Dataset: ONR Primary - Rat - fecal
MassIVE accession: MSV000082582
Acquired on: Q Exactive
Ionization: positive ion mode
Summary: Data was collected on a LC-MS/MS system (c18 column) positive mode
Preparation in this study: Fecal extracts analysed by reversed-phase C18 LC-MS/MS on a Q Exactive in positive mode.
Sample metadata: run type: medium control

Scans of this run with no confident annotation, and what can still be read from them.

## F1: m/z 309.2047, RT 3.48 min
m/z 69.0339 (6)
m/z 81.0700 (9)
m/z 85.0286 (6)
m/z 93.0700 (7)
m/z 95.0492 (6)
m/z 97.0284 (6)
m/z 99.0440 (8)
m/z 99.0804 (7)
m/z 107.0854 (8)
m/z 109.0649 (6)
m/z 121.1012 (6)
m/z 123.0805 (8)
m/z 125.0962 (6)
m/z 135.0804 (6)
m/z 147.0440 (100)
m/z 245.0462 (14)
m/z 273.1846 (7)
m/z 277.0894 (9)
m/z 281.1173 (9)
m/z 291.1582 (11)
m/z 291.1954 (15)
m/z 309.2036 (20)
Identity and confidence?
Mass differences fit H2O to 291.1954. Formula candidates: C18H29O4+, score 0.82. Under C18H29O4+: peaks explained: 291.1954 C18H27O3+, 273.1846 C18H25O2+, 147.0440 C9H7O2+, 135.0804 C9H11O+, 125.0962 C8H13O+, 123.0805 C8H11O+, 121.1012 C9H13+, 109.0649 C7H9O+, 107.0854 C8H11+, 99.0804 C6H11O+, 99.0440 C5H7O2+, 97.0284 C5H5O2+, 95.0492 C6H7O+, 93.0700 C7H9+, 85.0286 C4H5O2+, 81.0700 C6H9+, 69.0339 C4H5O+. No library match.

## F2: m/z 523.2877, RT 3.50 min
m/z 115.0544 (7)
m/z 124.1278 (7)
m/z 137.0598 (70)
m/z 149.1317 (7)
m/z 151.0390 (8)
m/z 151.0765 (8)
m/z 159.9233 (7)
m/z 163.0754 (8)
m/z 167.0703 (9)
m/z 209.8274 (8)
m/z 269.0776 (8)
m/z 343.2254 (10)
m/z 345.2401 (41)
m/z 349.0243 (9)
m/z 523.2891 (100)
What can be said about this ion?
Mass differences fit C6H12O6 to 343.2254. Small ions: 167.0703 C9H11O3+, 137.0598 C8H9O2+, 115.0544 C9H7+. No formula scored well. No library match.

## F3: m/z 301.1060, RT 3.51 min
m/z 95.0853 (7) <C7H11+>
m/z 107.0491 (7) <C7H7O+>
m/z 121.0645 (8) <C8H9O+>
m/z 137.0596 (8) <C8H9O2+>
m/z 149.0597 (9) <C9H9O2+>
m/z 153.0700 (10) <C12H9+>
m/z 181.0649 (22) <C13H9O+>
m/z 183.0811 (6) <C13H11O+>
m/z 185.0964 (4) <C13H13O+>
m/z 195.0804 (8) <C14H11O+>
m/z 198.0673 (6) <C13H10O2+•>
m/z 209.0594 (4) <C14H9O2+>
m/z 211.0753 (7) <C14H11O2+>
m/z 213.0908 (13) <C14H13O2+>
m/z 213.1275 (13) <C15H17O+>
m/z 223.0753 (8) <C15H11O2+>
m/z 226.0628 (11) <C14H10O3+•>
m/z 241.0858 (20) <C15H13O3+>
m/z 255.1748 (9)
m/z 269.0816 (8) <C16H13O4+>
m/z 283.1689 (12)
m/z 301.1067 (100) <precursor>
Annotation?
Ion C17H17O5+, likely [M+H]+ of C17H16O5; structure open. Confidence 0.80.
Chance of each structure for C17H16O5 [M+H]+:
3,4,6-trimethoxyphenanthrene-2,7-diol, COc1cc2c(ccc3cc(O)c(OC)c(OC)c32)cc1O (0.36)
not listed (0.64)

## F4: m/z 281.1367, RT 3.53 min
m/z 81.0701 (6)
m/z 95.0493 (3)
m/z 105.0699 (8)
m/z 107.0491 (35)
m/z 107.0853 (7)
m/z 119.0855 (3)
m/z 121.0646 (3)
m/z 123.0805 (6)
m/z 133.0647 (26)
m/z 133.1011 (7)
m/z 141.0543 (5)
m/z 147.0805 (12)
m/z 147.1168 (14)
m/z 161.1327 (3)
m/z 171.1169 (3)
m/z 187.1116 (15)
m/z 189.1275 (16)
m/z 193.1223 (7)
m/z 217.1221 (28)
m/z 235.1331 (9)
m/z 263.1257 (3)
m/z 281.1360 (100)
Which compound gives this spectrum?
Mass differences fit CH2O2 + H2O to 217.1221. Small ions: 171.1169 C13H15+, 161.1327 C12H17+, 147.1168 C11H15+, 141.0543 C7H9O3+, 133.1011 C10H13+, 123.0805 C8H11O+, 121.0646 C8H9O+, 119.0855 C9H11+, 107.0853 C8H11+, 107.0491 C7H7O+, 105.0699 C8H9+, 95.0493 C6H7O+, 81.0701 C6H9+. No formula scored well. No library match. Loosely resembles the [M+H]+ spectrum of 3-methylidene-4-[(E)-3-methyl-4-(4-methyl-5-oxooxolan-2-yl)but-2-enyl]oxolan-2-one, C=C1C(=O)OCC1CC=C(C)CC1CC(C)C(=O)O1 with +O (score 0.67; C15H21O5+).

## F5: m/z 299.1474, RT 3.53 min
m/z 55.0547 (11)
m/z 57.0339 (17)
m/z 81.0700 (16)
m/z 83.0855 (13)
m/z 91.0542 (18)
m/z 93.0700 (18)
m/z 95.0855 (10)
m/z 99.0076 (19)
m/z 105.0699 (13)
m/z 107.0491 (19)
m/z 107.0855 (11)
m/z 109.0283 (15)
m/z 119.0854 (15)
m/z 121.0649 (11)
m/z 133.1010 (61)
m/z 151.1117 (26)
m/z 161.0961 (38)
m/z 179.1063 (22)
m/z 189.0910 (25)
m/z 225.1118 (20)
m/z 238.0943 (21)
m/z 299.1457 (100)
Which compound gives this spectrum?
Mass differences fit C6H12O6 to 119.0854. Small ions: 151.1117 C10H15O+, 133.1010 C10H13+, 121.0649 C8H9O+, 119.0854 C9H11+, 109.0283 C6H5O2+, 107.0855 C8H11+, 107.0491 C7H7O+, 105.0699 C8H9+, 99.0076 C4H3O3+, 95.0855 C7H11+, 93.0700 C7H9+, 91.0542 C7H7+, 83.0855 C6H11+, 81.0700 C6H9+, 57.0339 C3H5O+, 55.0547 C4H7+. Formula candidates: C15H23O6+, score 0.24. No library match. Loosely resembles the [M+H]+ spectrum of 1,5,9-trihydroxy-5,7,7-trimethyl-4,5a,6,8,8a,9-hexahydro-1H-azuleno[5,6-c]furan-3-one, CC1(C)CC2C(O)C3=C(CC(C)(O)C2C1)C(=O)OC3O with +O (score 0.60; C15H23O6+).

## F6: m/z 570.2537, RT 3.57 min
m/z 95.0490 (7) <C6H7O+>
m/z 121.0289 (2)
m/z 121.0650 (13) <C8H9O+>
m/z 137.0596 (3)
m/z 140.0686 (2)
m/z 151.0388 (30) <C8H7O3+>
m/z 151.9528 (2)
m/z 165.0546 (100) <C9H9O3+>
m/z 166.0589 (3)
m/z 177.0545 (3)
m/z 181.0501 (4) <C9H9O4+>
m/z 193.0496 (4) <C10H9O4+>
m/z 196.7890 (2)
m/z 207.0645 (2)
m/z 222.1131 (2)
m/z 222.1350 (2)
m/z 225.0765 (3)
m/z 271.0977 (4)
m/z 345.1331 (2)
m/z 427.1603 (2)
What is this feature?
Ion C27H40NO12+, likely [M+NH4]+ of C27H36O12; structure open. Confidence 0.72.
Chance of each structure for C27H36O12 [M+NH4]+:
CC=C1C(OC2CC(CO)C(O)C(O)C2O)OC=C(C(=O)OC)C1CC(=O)OCC(OC)c1ccc(O)cc1 (in silico) (0.09)
CC=C1C(OC2CC(CO)C(O)C(O)C2O)OC=C(C(=O)OC)C1CC(=O)OCCc1ccc(OC)c(O)c1 (in silico) (0.04)
not listed (0.87)

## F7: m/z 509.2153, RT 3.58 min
m/z 137.0596 (100) <C8H9O2+>
m/z 138.0626 (6)
m/z 149.0595 (8) <C9H9O2+>
m/z 151.0753 (50) <C9H11O2+>
m/z 161.0597 (45) <C10H9O2+>
m/z 163.0751 (10) <C10H11O2+>
m/z 175.0752 (32) <C11H11O2+>
m/z 177.0911 (8) <C11H13O2+>
m/z 189.0908 (42) <C12H13O2+>
m/z 195.1016 (26) <C11H15O3+>
m/z 207.1015 (21) <C12H15O3+>
m/z 249.0912 (7) <C17H13O2+>
m/z 265.0868 (13) <C17H13O3+>
m/z 277.0859 (8) <C18H13O3+>
m/z 285.1119 (11) <C17H17O4+>
m/z 297.1109 (26)
m/z 299.1278 (7) <C18H19O4+>
m/z 309.1117 (7) <C19H17O4+>
m/z 311.1269 (18) <C19H19O4+>
m/z 323.1274 (8) <C20H19O4+>
m/z 337.1416 (15)
m/z 355.1547 (9) <C21H23O5+>
Annotation?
Ion C29H33O8+, likely [M+H]+ of C29H32O8; structure open. Confidence 0.85.

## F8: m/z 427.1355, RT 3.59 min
m/z 53.0073 (1)
m/z 95.0487 (1)
m/z 230.0551 (31) <C11H11NaO4+•>
m/z 232.0710 (8) <C11H13NaO4+•>
m/z 261.9439 (1)
m/z 275.1385 (1)
m/z 282.0089 (1)
m/z 387.1779 (3)
m/z 393.6735 (1)
m/z 427.1363 (100) <precursor>
Which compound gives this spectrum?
Ion C21H24NaO8+, likely [M+Na]+ of C21H24O8; structure open. A better scan would help confirm this. Confidence 0.85.
Chance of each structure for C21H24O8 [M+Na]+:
COc1cc(C=CCO)ccc1OC(CO)C(=O)c1cc(OC)c(O)c(OC)c1 (in silico) (0.13)
Nitidanin, COc1cc(C2Oc3cc(C=CCO)cc(OC)c3OC2CO)cc(OC)c1O (0.03)
not listed (0.84)

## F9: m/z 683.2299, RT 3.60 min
m/z 99.0992 (4)
m/z 137.0591 (13) <C8H9O2+>
m/z 203.0686 (5) <C10H12NaO3+>
m/z 203.1615 (4)
m/z 205.0470 (100) <C9H10NaO4+>
m/z 219.0627 (5) <C10H12NaO4+>
m/z 250.2466 (4)
m/z 273.0727 (15) <C13H14NaO5+>
m/z 336.8939 (4)
m/z 431.1285 (6)
m/z 461.2694 (4)
m/z 665.2199 (6) <C33H38NaO13+>
Best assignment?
Best ion formula, uncertain: C33H40NaO14+. This ion alone may not settle the call. Confidence 0.68.

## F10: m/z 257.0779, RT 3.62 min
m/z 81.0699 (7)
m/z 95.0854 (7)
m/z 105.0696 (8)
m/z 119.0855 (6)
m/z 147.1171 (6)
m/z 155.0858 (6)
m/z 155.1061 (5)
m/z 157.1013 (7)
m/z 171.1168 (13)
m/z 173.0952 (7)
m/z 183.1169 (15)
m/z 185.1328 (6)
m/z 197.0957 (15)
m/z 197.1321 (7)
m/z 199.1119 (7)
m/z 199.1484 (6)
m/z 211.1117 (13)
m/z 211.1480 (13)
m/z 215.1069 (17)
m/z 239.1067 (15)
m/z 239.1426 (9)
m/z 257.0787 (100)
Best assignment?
The ion is C13H14NaO4+. This ion alone may not settle the call.

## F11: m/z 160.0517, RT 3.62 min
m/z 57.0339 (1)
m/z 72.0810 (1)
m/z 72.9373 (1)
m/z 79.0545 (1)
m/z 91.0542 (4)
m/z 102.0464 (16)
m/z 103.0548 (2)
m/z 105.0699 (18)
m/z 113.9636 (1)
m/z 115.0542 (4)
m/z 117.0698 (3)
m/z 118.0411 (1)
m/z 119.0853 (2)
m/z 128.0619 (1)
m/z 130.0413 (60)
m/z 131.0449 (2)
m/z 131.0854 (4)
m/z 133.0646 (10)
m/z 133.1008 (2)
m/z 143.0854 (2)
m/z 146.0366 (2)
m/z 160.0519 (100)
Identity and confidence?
Mass differences fit CH2O to 130.0413. Small ions: 115.0542 C9H7+, 91.0542 C7H7+. No formula scored well. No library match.

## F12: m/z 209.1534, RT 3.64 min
m/z 55.0183 (23) <C3H3O+>
m/z 71.0495 (19) <C4H7O+>
m/z 91.0542 (21) <C7H7+>
m/z 93.0335 (31) <C6H5O+>
m/z 93.0698 (27) <C7H9+>
m/z 95.0490 (18) <C6H7O+>
m/z 99.0440 (38) <C5H7O2+>
m/z 99.0805 (20) <C6H11O+>
m/z 106.0413 (44) <C7H6O+•>
m/z 107.0855 (19) <C8H11+>
m/z 109.0646 (19) <C7H9O+>
m/z 121.0647 (73) <C8H9O+>
m/z 123.0801 (15) <C8H11O+>
m/z 125.0597 (28) <C7H9O2+>
m/z 133.1010 (20) <C10H13+>
m/z 149.0597 (100)
m/z 151.1117 (30) <C10H15O+>
m/z 153.0910 (32) <C9H13O2+>
m/z 166.0625 (20)
m/z 177.0546 (73)
m/z 181.0863 (20)
m/z 209.1544 (29) <precursor>
What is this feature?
Ion C13H21O2+, likely [M+H]+ of C13H20O2; structure open. Confidence 0.89.

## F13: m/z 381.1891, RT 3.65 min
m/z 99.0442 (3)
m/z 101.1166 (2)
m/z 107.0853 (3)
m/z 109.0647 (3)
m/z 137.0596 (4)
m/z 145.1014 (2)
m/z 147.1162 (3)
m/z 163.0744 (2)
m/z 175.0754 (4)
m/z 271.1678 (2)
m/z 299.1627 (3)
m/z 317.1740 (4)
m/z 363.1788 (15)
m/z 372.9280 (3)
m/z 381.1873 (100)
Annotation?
Mass differences fit H2O to 363.1788, CH2O2 + H2O to 317.1740. Small ions: 145.1014 C11H13+, 109.0647 C7H9O+, 107.0853 C8H11+, 99.0442 C5H7O2+. Formula candidates: C19H26N4NaO3+, score 0.11; C15H30ClN4O5+, score 0.10. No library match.

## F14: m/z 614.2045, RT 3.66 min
m/z 111.0439 (2)
m/z 135.0440 (2)
m/z 137.0596 (2)
m/z 145.0284 (3)
m/z 145.0649 (1)
m/z 149.0236 (2)
m/z 153.0546 (1)
m/z 163.0389 (100) <C9H7O3+>
m/z 164.0424 (5)
m/z 167.0703 (17) <C9H11O3+>
m/z 168.0736 (3)
m/z 173.0596 (4) <C11H9O2+>
m/z 181.0494 (12) <C9H9O4+>
m/z 205.0489 (3)
m/z 205.0860 (1)
m/z 223.0602 (3)
m/z 233.0811 (1)
m/z 235.0972 (1)
m/z 385.1292 (2)
m/z 387.1445 (1)
m/z 417.1557 (2)
m/z 418.1574 (1)
Best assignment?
Ion C27H36NO15+, likely [M+NH4]+ of C27H32O15; structure open. Confidence 0.78.

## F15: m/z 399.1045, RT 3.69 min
m/z 62.9024 (3)
m/z 83.0488 (3)
m/z 97.0648 (4) <C6H9O+>
m/z 97.1012 (4) <C7H13+>
m/z 107.0850 (4) <C8H11+>
m/z 123.0794 (4) <C8H11O+>
m/z 125.0959 (6) <C8H13O+>
m/z 137.0600 (5) <C8H9O2+>
m/z 167.0701 (6) <C9H11O3+>
m/z 176.0434 (5)
m/z 187.0367 (23) <C9H8NaO3+>
m/z 201.0520 (30) <C10H10NaO3+>
m/z 204.0390 (81) <C9H9NaO4+•>
m/z 205.0454 (6)
m/z 218.0544 (16) <C10H11NaO4+•>
m/z 219.0617 (6)
m/z 250.0446 (7)
m/z 267.1193 (14)
m/z 295.0869 (4)
m/z 346.2236 (4)
m/z 371.1088 (5) <C18H20NaO7+>
m/z 399.1045 (100) <precursor>
What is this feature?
Ion C19H20NaO8+, likely [M+Na]+ of C19H20O8; structure open. Confidence 0.82.
Chance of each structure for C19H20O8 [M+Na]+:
COc1cc(C(=O)C(CO)Oc2c(OC)cc(C=O)cc2OC)ccc1O (in silico) (0.09)
COc1cc(C(=O)COc2c(OC)cc(C=O)cc2OC)cc(OC)c1O (in silico) (0.08)
COC1=CC(=O)C(CCCCCC2=C(O)C(=O)C(OC)=CC2=O)=C(O)C1=O (0.03)
not listed (0.80)

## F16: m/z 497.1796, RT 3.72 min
m/z 137.0597 (100) <C8H9O2+>
m/z 149.0601 (18) <C9H9O2+>
m/z 151.0391 (6) <C8H7O3+>
m/z 161.0597 (8) <C10H9O2+>
m/z 167.0700 (4)
m/z 177.0545 (58) <C10H9O3+>
m/z 201.0521 (3)
m/z 240.0771 (3)
m/z 249.0902 (3)
m/z 271.0963 (9) <C16H15O4+>
m/z 277.0858 (15) <C18H13O3+>
m/z 285.1112 (3)
m/z 299.0891 (12)
m/z 302.0756 (26)
m/z 311.0906 (31) <C18H15O5+>
m/z 315.0855 (19) <C17H15O6+>
m/z 325.1065 (3)
m/z 329.1012 (9) <C18H17O6+>
m/z 401.1382 (3)
m/z 421.1642 (6) <C25H25O6+>
m/z 433.1642 (23) <C26H25O6+>
m/z 449.1617 (3)
What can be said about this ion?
Ion C27H29O9+, likely [M+H]+ of C27H28O9; structure open. Confidence 0.89.

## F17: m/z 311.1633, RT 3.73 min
m/z 69.0701 (7) <C5H9+>
m/z 81.0700 (12) <C6H9+>
m/z 93.0699 (13) <C7H9+>
m/z 95.0854 (7) <C7H11+>
m/z 97.0649 (7) <C6H9O+>
m/z 108.0443 (25)
m/z 111.0803 (14) <C7H11O+>
m/z 125.0961 (14) <C8H13O+>
m/z 156.0112 (47)
m/z 156.0767 (48)
m/z 159.0805 (45) <C11H11O+>
m/z 169.1013 (9) <C13H13+>
m/z 173.0961 (8) <C12H13O+>
m/z 181.1012 (16) <C14H13+>
m/z 218.0231 (9)
m/z 237.1636 (18) <C18H21+>
m/z 245.1031 (10)
m/z 247.1485 (17) <C19H19+>
m/z 265.1585 (46) <C19H21O+>
m/z 283.1688 (13) <C19H23O2+>
m/z 293.1518 (16)
m/z 311.1625 (100) <precursor>
Annotation?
The ion is C20H23O3+. Confidence 0.90.

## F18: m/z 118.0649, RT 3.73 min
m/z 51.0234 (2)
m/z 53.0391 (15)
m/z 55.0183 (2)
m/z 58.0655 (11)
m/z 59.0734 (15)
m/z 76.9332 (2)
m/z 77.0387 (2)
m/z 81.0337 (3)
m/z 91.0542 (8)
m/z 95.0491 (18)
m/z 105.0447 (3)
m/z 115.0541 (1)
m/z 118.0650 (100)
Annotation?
The ion is C8H8N+.

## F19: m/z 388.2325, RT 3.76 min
m/z 93.0698 (3)
m/z 107.0855 (24) <C8H11+>
m/z 113.0962 (6) <C7H13O+>
m/z 121.1012 (3)
m/z 137.0593 (8) <C8H9O2+>
m/z 141.0914 (8) <C8H13O2+>
m/z 149.0959 (7) <C10H13O+>
m/z 151.0385 (3)
m/z 167.0700 (5) <C9H11O3+>
m/z 167.1066 (100) <C10H15O2+>
m/z 168.1104 (5)
m/z 181.0491 (5) <C9H9O4+>
m/z 191.0701 (6) <C11H11O3+>
m/z 261.1840 (10) <C17H25O2+>
m/z 289.1791 (20) <C18H25O3+>
m/z 291.1942 (10)
m/z 307.1898 (57) <C18H27O4+>
m/z 308.1938 (6)
m/z 335.1849 (40) <C19H27O5+>
m/z 336.1888 (5)
m/z 353.1949 (12) <C19H29O6+>
m/z 371.1840 (5)
What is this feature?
Ion C19H34NO7+, likely [M+NH4]+ of C19H30O7; structure open. Confidence 0.74.

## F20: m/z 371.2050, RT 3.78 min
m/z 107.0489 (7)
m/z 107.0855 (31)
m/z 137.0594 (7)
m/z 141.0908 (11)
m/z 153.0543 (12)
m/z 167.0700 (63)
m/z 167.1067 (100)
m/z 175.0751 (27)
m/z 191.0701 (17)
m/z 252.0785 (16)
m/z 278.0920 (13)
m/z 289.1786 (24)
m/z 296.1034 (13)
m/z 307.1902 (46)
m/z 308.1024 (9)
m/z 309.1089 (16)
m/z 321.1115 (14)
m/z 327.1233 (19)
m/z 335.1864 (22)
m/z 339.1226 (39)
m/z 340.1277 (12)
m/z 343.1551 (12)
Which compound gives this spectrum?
Mass differences fit CH2O2 + H2O to 307.1902. Small ions: 167.1067 C10H15O2+, 153.0543 C8H9O3+, 141.0908 C8H13O2+, 107.0855 C8H11+, 107.0489 C7H7O+. Formula candidates: C19H31O7+, score 0.25. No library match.

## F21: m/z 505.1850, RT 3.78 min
m/z 55.0183 (5) <C3H3O+>
m/z 137.0596 (54) <C8H9O2+>
m/z 151.0391 (5) <C8H7O3+>
m/z 161.0597 (13) <C10H9O2+>
m/z 167.0701 (5) <C9H11O3+>
m/z 173.0590 (4)
m/z 175.0752 (12) <C11H11O2+>
m/z 185.0595 (13) <C12H9O2+>
m/z 187.0738 (4)
m/z 191.0700 (6) <C11H11O3+>
m/z 203.0699 (100) <C12H11O3+>
m/z 215.0709 (14) <C13H11O3+>
m/z 277.0852 (4) <C18H13O3+>
m/z 279.0847 (21)
m/z 283.0941 (5)
m/z 285.1116 (13) <C17H17O4+>
m/z 307.0962 (4)
m/z 310.1206 (5)
m/z 333.1104 (5)
m/z 457.1609 (11)
m/z 469.1678 (6)
m/z 487.1743 (4)
Which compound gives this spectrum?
Ion C29H29O8+, likely [M+H]+ of C29H28O8; structure open. Confidence 0.70.

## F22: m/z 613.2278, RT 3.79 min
m/z 69.0338 (18) <C4H5O+>
m/z 85.0285 (14) <C4H5O2+>
m/z 87.0440 (14) <C4H7O2+>
m/z 97.0285 (19) <C5H5O2+>
m/z 107.0490 (99) <C7H7O+>
m/z 108.0525 (11)
m/z 115.0388 (33) <C5H7O3+>
m/z 133.0496 (19) <C5H9O4+>
m/z 133.0647 (9) <C9H9O+>
m/z 137.0595 (9) <C8H9O2+>
m/z 147.0806 (9) <C10H11O+>
m/z 167.0702 (100) <C9H11O3+>
m/z 173.0597 (34) <C11H9O2+>
m/z 181.0493 (38) <C9H9O4+>
m/z 189.1272 (20) <C13H17O+>
m/z 205.0857 (10) <C12H13O3+>
m/z 233.0809 (10) <C13H13O4+>
m/z 283.1685 (36) <C19H23O2+>
m/z 284.1705 (11)
m/z 307.1681 (13)
m/z 385.1271 (12) <C21H21O7+>
m/z 613.2307 (9) <precursor>
Best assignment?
Ion C32H37O12+, likely [M+H]+ of C32H36O12; structure open. Confidence 0.82.
